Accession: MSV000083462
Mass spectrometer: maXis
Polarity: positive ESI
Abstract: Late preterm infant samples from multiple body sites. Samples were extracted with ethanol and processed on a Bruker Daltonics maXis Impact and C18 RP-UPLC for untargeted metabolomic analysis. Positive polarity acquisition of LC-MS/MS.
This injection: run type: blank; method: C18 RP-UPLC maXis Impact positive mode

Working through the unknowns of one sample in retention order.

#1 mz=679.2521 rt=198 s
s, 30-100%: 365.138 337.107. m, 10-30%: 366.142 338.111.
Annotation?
Best ion formula, uncertain: C38H40NaO10+. Another ion of the same compound would help confirm this.

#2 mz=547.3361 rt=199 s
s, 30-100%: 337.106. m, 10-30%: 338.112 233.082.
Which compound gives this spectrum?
Best ion formula, uncertain: C24H51O13+. A better scan would help confirm this. Some main peaks are unassigned, so the spectrum may be mixed.

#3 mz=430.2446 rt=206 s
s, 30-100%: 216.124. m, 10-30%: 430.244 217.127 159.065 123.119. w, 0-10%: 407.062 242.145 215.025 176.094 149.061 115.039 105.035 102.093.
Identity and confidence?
[M+H]+ of C21H35NO8, probably COC(=O)CCC(=O)OCCN1C(C)(C)CC(OC(=O)CCC(=O)OC)CC1(C)C. Likely class: Carboxylic acids and derivatives.
Ranked candidates for C21H35NO8 [M+H]+: COC(=O)CCC(=O)OCCN1C(C)(C)CC(OC(=O)CCC(=O)OC)CC1(C)C, p=0.76; none of these, p=0.24
Fragment ions: 102.093 C5H12NO+; 105.035 C7H5O+; 115.039 C5H7O3+ (piece *C(=O)CCC(=O)OC); 149.061 C9H9O2+; 159.065 C7H11O4+ (piece *CCOC(=O)CCC(=O)OC); 176.094 C7H14NO4+; 216.124 C10H18NO4+; 430.244 C21H36NO8+ precursor

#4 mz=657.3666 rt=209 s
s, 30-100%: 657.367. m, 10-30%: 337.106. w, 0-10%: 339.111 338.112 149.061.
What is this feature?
Tentatively HO-PEG14-OH, OCCOCCOCCOCCOCCOCCOCCOCCOCCOCCOCCOCCOCCOCCO (C28H58O15, [M+Na]+). Another ion of the same compound would help confirm this.
Fragment ions: 149.061 C9H9O2+; 657.367 C28H58NaO15+ precursor

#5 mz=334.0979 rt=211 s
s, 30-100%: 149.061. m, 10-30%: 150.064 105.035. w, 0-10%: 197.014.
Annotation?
Unassigned.

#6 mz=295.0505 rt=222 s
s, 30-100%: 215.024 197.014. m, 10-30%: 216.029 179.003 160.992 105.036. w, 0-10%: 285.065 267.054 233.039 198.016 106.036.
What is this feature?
Likely metal adduct ion.

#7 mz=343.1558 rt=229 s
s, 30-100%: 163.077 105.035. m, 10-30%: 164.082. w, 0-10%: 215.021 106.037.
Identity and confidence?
Tentatively Di(propylene glycol) dibenzoate, CC(COCC(C)OC(=O)c1ccccc1)OC(=O)c1ccccc1 (C20H22O5, [M+H]+). Likely class: Benzene and substituted derivatives.
Ranked candidates for C20H22O5 [M+H]+: Di(propylene glycol) dibenzoate, CC(COCC(C)OC(=O)c1ccccc1)OC(=O)c1ccccc1, p=0.61; 2-(2-benzoyloxypropoxy)propyl benzoate, CC(COC(=O)c1ccccc1)OCC(C)OC(=O)c1ccccc1, p=0.11; 3-(3-benzoyloxypropoxy)propyl benzoate, O=C(OCCCOCCCOC(=O)c1ccccc1)c1ccccc1, p=0.10; 2-(1-benzoyloxypropan-2-yloxy)propyl benzoate, CC(COC(=O)c1ccccc1)OC(C)COC(=O)c1ccccc1, p=0.09; none of these, p=0.09
Fragment ions: 105.035 C7H5O+; 163.077 C10H11O2+ (C10H12O3 lost)

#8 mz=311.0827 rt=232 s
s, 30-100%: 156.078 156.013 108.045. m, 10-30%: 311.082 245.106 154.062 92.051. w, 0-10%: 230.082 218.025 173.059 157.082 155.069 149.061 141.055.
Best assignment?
[M+H]+ of C12H14N4O4S, probably Sulfadimethoxine, COc1cc(NS(=O)(=O)c2ccc(N)cc2)nc(OC)n1. Likely class: Benzene and substituted derivatives.
Ranked candidates for C12H14N4O4S [M+H]+: Sulfadimethoxine, COc1cc(NS(=O)(=O)c2ccc(N)cc2)nc(OC)n1, p=0.79; sulphamoprine, COc1cc(OC)nc(NS(=O)(=O)c2ccc(N)cc2)n1, p=0.09; Sulfadoxine, COc1ncnc(NS(=O)(=O)c2ccc(N)cc2)c1OC, p=0.05; none of these, p=0.07
Fragment ions: 92.051 C6H6N+ (piece *c1ccc(N)cc1); 108.045 C6H6NO+; 141.055 C7H9O3+ (C5H6N4OS lost); 149.061 C9H9O2+ (C3H6N4O2S lost); 154.062 C6H8N3O2+ (piece *Nc1cc(OC)nc(OC)n1); 156.013 C6H6NO2S+ (piece *S(=O)(=O)c1ccc(N)cc1); 156.078 C6H10N3O2+ (piece *Nc1cc(OC)nc(OC)n1); 245.106 C12H13N4O2+ (H2O2S lost); 311.082 C12H15N4O4S+ precursor

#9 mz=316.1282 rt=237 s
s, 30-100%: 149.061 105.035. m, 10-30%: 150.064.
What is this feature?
[M+H]+ of C18H18O5, probably Diethylene glycol dibenzoate, O=C(OCCOCCOC(=O)c1ccccc1)c1ccccc1. What was isolated is the M+1 isotope of that ion.

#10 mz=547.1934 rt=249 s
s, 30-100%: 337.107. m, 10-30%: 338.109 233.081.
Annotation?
Candidate ion formulas, none certain: C26H31N2O11+ 0.11.

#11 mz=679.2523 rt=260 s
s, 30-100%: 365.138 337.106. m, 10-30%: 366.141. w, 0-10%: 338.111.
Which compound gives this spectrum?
Candidate ion formulas, none certain: C40H39O10+ 0.23.

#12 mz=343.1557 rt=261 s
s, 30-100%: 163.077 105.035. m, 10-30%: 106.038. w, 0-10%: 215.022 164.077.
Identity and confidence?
Tentatively Di(propylene glycol) dibenzoate, CC(COCC(C)OC(=O)c1ccccc1)OC(=O)c1ccccc1 (C20H22O5, [M+H]+).
Ranked candidates for C20H22O5 [M+H]+: Di(propylene glycol) dibenzoate, CC(COCC(C)OC(=O)c1ccccc1)OC(=O)c1ccccc1, p=0.61; 2-(2-benzoyloxypropoxy)propyl benzoate, CC(COC(=O)c1ccccc1)OCC(C)OC(=O)c1ccccc1, p=0.11; 3-(3-benzoyloxypropoxy)propyl benzoate, O=C(OCCCOCCCOC(=O)c1ccccc1)c1ccccc1, p=0.10; 2-(1-benzoyloxypropan-2-yloxy)propyl benzoate, CC(COC(=O)c1ccccc1)OC(C)COC(=O)c1ccccc1, p=0.09; none of these, p=0.09
Fragment ions: 105.035 C7H5O+; 163.077 C10H11O2+ (C10H12O3 lost)

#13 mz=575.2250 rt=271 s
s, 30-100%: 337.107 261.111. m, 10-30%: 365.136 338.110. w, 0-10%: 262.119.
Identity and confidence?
Best ion formula, uncertain: C31H36NaO9+.

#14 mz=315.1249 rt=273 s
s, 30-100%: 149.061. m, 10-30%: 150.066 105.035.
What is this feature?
Likely Diethylene glycol dibenzoate, O=C(OCCOCCOC(=O)c1ccccc1)c1ccccc1 or a close isomer (C18H18O5, [M+H]+).
Ranked candidates for C18H18O5 [M+H]+: Diethylene glycol dibenzoate, O=C(OCCOCCOC(=O)c1ccccc1)c1ccccc1, p=0.48; none of these, p=0.52
Fragment ions: 105.035 C7H5O+; 149.061 C9H9O2+ (C9H10O3 lost)

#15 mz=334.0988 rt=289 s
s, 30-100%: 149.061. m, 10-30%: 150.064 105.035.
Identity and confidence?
Unassigned.
